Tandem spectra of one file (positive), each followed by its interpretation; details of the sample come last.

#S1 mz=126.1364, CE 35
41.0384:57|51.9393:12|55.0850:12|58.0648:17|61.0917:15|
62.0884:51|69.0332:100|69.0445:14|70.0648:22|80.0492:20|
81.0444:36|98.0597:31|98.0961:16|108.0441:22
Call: No formula scored well. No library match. Retention time: 6.4 min.

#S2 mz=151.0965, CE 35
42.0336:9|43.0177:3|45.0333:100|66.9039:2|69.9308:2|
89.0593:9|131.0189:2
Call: Likely Triethylene glycol, OCCOCCOCCO (C6H14O4, [M+H]+). Class: Organooxygen compounds. Retention time: 6.4 min.
Annotated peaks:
  45.0333 = C2H5O+
  89.0593 = C4H9O2+ (piece *CCOCCO)
Ranked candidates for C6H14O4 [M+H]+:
  Triethylene glycol, OCCOCCOCCO, p=0.77
  something else, p=0.23

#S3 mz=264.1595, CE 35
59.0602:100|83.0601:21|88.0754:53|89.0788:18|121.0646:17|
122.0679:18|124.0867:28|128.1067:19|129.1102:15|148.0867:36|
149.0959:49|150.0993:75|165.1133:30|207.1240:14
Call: Ion C15H22NO3+, likely [M+H]+ of C15H21NO3; structure open. Some main peaks are unassigned, so the spectrum may be mixed. Retention time: 6.4 min.

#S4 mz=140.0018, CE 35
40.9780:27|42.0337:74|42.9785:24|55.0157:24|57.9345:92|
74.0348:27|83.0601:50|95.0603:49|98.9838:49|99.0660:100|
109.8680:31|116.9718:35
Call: Likely inorganic or metal-containing ion. A better scan would help confirm this. Retention time: 6.4 min.

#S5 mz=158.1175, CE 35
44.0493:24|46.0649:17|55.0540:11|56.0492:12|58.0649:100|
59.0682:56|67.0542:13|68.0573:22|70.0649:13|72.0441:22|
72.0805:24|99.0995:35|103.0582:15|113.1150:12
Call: Best ion formula, uncertain: C8H16NO2+. Retention time: 6.4 min.
Annotated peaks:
  44.0493 = C2H6N+
  46.0649 = C2H8N+
  55.0540 = C4H7+
  56.0492 = C3H6N+
  58.0649 = C3H8N+
  67.0542 = C5H7+ loss of C3H9NO2
  70.0649 = C4H8N+ loss of C4H8O2
  72.0441 = C3H6NO+ loss of C5H10O
  72.0805 = C4H10N+ loss of C4H6O2

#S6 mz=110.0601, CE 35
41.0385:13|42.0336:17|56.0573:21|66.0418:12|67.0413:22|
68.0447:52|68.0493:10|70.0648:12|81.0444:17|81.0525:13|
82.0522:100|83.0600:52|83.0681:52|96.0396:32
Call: The ion is C6H8NO+. May be an in-source fragment. Some main peaks are unassigned, so the spectrum may be mixed. Retention time: 6.4 min.

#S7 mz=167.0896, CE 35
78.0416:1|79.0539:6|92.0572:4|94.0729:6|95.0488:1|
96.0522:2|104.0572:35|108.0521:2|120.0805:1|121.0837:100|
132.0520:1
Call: The ion is C9H12NO2+. What was isolated is the M+1 isotope of that ion. Retention time: 6.4 min.

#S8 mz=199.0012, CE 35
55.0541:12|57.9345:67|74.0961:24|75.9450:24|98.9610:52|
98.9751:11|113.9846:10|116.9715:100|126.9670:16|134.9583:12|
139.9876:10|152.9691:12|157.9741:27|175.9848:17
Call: Likely inorganic or metal-containing ion. Retention time: 6.4 min.

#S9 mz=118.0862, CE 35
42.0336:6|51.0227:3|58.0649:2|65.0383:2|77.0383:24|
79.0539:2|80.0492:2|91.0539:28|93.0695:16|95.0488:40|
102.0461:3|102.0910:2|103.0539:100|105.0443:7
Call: The ion is C5H12NO2+. Some main peaks are unassigned, so the spectrum may be mixed. Retention time: 6.4 min.

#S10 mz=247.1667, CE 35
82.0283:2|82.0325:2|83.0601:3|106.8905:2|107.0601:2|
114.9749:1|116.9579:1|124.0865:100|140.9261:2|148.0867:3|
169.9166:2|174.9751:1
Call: Best ion formula, uncertain: C12H19N6+. Retention time: 6.5 min.
Annotated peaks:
  124.0865 = C6H10N3+

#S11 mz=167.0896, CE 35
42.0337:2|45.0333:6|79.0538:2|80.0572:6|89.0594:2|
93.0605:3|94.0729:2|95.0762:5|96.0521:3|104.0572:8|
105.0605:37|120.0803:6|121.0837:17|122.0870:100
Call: The ion is C9H12NO2+. What was isolated is the M+1 isotope of that ion. Retention time: 6.5 min.

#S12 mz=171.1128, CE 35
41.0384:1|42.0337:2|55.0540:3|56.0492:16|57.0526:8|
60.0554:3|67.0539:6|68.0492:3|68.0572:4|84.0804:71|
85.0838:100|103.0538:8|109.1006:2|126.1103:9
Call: The ion is C8H15N2O2+. Some main peaks are unassigned, so the spectrum may be mixed. Retention time: 6.5 min.

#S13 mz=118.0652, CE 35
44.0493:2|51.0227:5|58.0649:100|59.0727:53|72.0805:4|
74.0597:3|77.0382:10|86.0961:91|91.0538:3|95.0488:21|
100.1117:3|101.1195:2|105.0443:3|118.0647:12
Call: Low-mass fragments fit 77.0382 C6H5+. No formula scored well. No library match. The spectrum may be mixed. Retention time: 6.5 min.

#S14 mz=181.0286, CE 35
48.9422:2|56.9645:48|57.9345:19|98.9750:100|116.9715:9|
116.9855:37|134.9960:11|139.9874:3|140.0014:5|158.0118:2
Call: Likely inorganic or metal-containing ion. Retention time: 6.5 min.

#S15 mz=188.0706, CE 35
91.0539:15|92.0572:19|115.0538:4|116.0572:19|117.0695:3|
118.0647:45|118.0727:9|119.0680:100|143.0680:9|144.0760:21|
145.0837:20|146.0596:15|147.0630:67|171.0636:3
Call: The ion is C11H10NO2+. Some main peaks are unassigned, so the spectrum may be mixed. Retention time: 6.5 min.

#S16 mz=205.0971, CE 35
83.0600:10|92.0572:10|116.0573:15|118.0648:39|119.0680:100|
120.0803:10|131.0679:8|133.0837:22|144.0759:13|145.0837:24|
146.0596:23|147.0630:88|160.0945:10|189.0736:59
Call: The ion is C11H13N2O2+. Some main peaks are unassigned, so the spectrum may be mixed. Retention time: 6.5 min.

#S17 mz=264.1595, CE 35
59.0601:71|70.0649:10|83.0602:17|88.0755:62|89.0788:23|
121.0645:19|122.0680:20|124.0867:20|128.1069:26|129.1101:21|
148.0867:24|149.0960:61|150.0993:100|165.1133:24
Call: Best ion formula, uncertain: C15H22NO3+. Some main peaks are unassigned, so the spectrum may be mixed. Retention time: 6.5 min.

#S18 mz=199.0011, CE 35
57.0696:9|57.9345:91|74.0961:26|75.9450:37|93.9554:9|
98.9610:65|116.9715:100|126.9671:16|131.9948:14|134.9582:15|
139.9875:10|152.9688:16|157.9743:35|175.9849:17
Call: Likely inorganic or metal-containing ion. Retention time: 6.5 min.

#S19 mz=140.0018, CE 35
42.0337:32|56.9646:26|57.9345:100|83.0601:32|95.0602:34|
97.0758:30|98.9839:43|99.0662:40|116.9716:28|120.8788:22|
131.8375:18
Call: Low-mass fragments fit 42.0337 C2H4N+. No formula scored well. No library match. Retention time: 6.5 min.

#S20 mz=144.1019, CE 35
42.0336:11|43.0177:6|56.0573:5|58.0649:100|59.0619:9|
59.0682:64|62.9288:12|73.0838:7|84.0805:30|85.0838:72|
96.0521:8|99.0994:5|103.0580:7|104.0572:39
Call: The ion is C7H14NO2+. Some main peaks are unassigned, so the spectrum may be mixed. Retention time: 6.5 min.

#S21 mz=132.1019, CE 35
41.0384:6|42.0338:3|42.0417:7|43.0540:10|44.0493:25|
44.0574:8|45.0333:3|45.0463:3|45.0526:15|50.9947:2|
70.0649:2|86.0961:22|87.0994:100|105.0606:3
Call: The ion is C6H14NO2+. Some main peaks are unassigned, so the spectrum may be mixed. Retention time: 6.5 min.

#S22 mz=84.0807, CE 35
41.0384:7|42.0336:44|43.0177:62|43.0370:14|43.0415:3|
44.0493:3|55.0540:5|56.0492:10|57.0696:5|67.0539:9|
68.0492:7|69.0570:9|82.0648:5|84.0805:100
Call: Best ion formula, uncertain: C5H10N+. May be an in-source fragment. Retention time: 6.5 min.
Annotated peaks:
  41.0384 = C3H5+ loss of C2H5N
  42.0336 = C2H4N+ loss of C3H6
  44.0493 = C2H6N+ loss of C3H4
  55.0540 = C4H7+ loss of CH3N
  56.0492 = C3H6N+ loss of C2H4
  57.0696 = C4H9+ loss of HCN
  67.0539 = C5H7+ loss of NH3
  68.0492 = C4H6N+ loss of CH4
  84.0805 = C5H10N+ precursor

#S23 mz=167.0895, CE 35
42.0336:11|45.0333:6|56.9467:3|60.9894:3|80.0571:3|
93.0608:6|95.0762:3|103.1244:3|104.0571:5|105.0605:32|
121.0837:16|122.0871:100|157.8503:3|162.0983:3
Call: The ion is C9H12NO2+. What was isolated is the M+1 isotope of that ion. Retention time: 6.5 min.

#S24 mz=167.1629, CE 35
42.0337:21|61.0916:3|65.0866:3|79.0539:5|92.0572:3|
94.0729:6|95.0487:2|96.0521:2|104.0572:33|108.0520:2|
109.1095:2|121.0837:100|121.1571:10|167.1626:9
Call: No formula scored well. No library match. The spectrum may be mixed. Retention time: 6.6 min.

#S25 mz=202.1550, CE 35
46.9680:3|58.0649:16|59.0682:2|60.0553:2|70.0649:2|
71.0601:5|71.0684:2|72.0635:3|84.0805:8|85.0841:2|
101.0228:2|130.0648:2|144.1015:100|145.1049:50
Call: Ion C9H20N3O2+, likely [M+H]+ of C9H19N3O2; structure open. A better scan would help confirm this. Retention time: 6.6 min.
Annotated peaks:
  58.0649 = C3H8N+
  71.0601 = C3H7N2+
  84.0805 = C5H10N+
  144.1015 = C7H14NO2+ loss of C2H6N2

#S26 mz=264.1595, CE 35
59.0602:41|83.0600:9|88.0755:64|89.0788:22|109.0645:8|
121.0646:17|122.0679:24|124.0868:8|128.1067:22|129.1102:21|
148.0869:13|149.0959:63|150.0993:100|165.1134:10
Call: Ion C15H22NO3+, likely [M+H]+ of C15H21NO3; structure open. Some main peaks are unassigned, so the spectrum may be mixed. Retention time: 6.6 min.

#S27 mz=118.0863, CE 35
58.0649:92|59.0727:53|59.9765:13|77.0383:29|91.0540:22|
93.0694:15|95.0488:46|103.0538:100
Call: The ion is C5H12NO2+. Some main peaks are unassigned, so the spectrum may be mixed. Retention time: 6.6 min.

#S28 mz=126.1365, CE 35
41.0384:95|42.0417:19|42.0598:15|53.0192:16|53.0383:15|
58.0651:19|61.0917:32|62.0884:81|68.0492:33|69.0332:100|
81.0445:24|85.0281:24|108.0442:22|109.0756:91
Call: No formula scored well. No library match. Retention time: 6.6 min.

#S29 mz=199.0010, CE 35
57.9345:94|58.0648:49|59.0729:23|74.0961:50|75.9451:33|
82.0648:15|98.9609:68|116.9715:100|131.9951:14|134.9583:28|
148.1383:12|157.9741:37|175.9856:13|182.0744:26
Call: Likely inorganic or metal-containing ion. Retention time: 6.7 min.

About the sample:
Organism or sample type: Homo sapiens
Mass spectrometer: Thermo Orbitrap Fusion Lumos Tribrid
Study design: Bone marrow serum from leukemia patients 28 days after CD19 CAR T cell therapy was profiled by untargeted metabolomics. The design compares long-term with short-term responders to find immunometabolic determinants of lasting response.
Treatment: CD19 CAR T cell therapy
Material: bone marrow serum
Method: HILIC positive
Clinical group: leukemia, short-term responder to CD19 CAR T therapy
Time: day 28 after CAR T infusion
Data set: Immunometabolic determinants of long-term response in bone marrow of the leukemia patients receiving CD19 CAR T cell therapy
